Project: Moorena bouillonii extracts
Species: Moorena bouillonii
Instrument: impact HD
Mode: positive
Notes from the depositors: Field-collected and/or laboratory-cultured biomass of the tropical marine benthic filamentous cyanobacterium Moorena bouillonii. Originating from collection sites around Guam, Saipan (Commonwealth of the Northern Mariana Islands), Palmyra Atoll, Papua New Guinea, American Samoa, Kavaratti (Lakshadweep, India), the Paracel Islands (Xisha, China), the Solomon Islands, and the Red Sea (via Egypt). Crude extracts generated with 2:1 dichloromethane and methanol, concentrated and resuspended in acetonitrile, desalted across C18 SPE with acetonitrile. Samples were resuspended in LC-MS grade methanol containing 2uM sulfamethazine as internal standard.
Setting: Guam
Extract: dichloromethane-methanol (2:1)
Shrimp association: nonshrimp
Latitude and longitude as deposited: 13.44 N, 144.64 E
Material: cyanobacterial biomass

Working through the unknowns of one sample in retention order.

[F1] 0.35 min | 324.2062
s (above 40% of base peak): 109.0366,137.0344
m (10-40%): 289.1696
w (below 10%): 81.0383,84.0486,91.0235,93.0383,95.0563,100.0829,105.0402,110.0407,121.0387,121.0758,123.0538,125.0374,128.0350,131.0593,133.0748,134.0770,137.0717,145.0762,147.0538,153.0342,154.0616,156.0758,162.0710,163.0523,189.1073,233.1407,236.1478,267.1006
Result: Mass differences fit H2O + NH3 to 289.1696. By mass alone: 145.0762 C9H9N2+, 121.0758 C7H9N2+.

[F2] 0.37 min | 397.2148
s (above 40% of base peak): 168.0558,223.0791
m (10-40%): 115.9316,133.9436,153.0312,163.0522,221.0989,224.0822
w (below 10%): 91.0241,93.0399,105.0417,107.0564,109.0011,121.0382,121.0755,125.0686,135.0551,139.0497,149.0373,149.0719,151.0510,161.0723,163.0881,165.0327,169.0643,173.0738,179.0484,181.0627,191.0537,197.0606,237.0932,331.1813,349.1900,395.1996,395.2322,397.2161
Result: By mass alone: 168.0558 C10H6N3+, 139.0497 C6H7N2O2+.

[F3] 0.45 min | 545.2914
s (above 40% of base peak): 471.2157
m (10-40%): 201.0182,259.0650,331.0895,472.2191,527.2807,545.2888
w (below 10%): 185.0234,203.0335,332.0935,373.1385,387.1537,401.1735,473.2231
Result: Mass differences fit H2O to 527.2807.

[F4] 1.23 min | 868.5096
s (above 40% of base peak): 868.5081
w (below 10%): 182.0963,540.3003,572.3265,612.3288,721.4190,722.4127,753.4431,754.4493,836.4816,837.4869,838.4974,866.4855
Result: Mass differences fit CH2O to 838.4974, CH4O to 836.4816.

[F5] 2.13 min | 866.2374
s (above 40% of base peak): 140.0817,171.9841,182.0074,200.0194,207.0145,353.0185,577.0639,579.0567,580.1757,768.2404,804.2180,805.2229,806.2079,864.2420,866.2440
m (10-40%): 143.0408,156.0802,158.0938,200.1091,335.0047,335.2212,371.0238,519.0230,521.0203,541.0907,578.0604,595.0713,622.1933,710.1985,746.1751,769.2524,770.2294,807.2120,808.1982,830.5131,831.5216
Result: By mass alone: 156.0802 C11H10N+, 140.0817 C6H10N3O+.

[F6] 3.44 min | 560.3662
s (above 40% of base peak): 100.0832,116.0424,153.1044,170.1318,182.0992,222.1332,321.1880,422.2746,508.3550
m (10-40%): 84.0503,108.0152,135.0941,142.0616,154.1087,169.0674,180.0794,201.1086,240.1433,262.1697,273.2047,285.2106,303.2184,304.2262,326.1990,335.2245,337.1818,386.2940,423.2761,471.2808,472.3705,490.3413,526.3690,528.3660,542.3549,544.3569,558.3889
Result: Mass differences fit H2O to 542.3549.

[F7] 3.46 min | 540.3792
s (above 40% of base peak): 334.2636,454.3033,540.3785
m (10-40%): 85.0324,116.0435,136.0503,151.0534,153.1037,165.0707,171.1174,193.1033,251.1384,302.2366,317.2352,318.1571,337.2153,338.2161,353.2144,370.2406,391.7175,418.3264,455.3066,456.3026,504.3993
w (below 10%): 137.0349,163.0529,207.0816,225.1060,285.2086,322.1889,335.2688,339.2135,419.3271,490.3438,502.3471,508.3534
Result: Mass differences fit CH4O to 508.3534. By mass alone: 171.1174 C13H15+.

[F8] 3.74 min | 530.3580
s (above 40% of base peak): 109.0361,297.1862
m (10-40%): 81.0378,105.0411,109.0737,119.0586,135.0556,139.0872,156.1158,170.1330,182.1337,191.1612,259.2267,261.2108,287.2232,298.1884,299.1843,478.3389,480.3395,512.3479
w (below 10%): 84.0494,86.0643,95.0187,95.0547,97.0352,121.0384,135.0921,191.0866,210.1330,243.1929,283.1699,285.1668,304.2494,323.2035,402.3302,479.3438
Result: Mass differences fit H2O to 512.3479. By mass alone: 135.0921 C8H11N2+.

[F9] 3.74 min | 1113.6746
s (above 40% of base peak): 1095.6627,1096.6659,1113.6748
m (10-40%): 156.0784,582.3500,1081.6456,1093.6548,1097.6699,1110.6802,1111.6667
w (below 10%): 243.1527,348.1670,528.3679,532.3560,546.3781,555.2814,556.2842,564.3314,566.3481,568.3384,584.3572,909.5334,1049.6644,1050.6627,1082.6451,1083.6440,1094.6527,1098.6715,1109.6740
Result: Mass differences fit H2O to 1095.6627, CH4O to 1081.6456.

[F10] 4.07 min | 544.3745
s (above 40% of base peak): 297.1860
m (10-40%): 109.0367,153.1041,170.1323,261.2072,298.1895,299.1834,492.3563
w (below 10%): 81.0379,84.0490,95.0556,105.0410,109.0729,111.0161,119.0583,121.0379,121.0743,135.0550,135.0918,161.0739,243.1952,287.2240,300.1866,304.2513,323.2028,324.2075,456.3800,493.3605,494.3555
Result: Formula candidates: C27H56NNaO6P+ 0.22.

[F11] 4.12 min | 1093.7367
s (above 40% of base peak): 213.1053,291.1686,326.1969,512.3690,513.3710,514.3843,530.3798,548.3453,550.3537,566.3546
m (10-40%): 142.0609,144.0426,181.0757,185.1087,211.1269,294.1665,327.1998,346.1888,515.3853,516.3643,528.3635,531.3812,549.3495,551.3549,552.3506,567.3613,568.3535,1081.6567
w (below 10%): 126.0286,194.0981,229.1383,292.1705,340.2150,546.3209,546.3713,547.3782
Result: By mass alone: 142.0609 C5H8N3O2+.

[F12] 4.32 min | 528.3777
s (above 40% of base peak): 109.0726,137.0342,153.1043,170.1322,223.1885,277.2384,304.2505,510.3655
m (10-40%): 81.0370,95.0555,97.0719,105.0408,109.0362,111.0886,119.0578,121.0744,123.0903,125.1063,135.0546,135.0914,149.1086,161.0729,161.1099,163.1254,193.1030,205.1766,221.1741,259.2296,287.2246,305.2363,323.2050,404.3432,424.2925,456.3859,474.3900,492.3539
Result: Mass differences fit H2O to 510.3655. By mass alone: 135.0914 C8H11N2+.

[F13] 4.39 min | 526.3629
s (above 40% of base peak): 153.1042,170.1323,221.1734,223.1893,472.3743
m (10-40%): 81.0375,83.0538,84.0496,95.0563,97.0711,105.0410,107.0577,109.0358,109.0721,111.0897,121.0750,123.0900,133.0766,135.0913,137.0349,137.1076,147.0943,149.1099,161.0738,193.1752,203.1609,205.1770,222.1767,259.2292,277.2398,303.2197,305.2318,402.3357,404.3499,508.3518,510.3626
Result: Mass differences fit H2O to 508.3518. By mass alone: 137.1076 C8H13N2+, 135.0913 C8H11N2+, 133.0766 C8H9N2+.

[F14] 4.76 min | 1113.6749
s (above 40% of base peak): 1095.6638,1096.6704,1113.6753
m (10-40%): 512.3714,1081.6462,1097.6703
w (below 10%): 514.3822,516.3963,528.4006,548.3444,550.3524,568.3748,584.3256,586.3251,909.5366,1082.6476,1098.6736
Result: Mass differences fit H2O to 1095.6638, CH4O to 1081.6462.

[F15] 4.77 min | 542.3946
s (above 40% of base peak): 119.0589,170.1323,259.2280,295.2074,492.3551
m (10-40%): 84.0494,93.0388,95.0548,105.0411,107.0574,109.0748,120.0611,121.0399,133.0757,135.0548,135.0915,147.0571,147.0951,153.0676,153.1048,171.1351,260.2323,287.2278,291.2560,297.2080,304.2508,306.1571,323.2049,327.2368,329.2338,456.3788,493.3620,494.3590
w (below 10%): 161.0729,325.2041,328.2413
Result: By mass alone: 135.0915 C8H11N2+, 133.0757 C8H9N2+.

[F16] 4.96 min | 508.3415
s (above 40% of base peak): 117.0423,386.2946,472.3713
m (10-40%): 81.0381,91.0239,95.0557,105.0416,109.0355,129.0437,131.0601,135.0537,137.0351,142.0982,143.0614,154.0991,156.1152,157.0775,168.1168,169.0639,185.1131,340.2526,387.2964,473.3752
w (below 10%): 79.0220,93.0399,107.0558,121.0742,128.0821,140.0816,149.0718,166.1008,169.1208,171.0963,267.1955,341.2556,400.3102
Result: By mass alone: 140.0816 C6H10N3O+, 131.0601 C8H7N2+, 128.0821 C5H10N3O+.

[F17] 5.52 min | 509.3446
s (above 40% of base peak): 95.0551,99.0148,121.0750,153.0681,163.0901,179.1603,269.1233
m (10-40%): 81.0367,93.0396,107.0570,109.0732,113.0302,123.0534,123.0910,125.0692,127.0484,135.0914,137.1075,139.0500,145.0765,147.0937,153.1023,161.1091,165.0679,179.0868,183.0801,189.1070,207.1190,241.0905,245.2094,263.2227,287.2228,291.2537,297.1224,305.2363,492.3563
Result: By mass alone: 153.1023 C8H13N2O+, 145.0765 C9H9N2+, 139.0500 C6H7N2O2+, 137.1075 C8H13N2+, 135.0914 C8H11N2+, 123.0910 C7H11N2+.
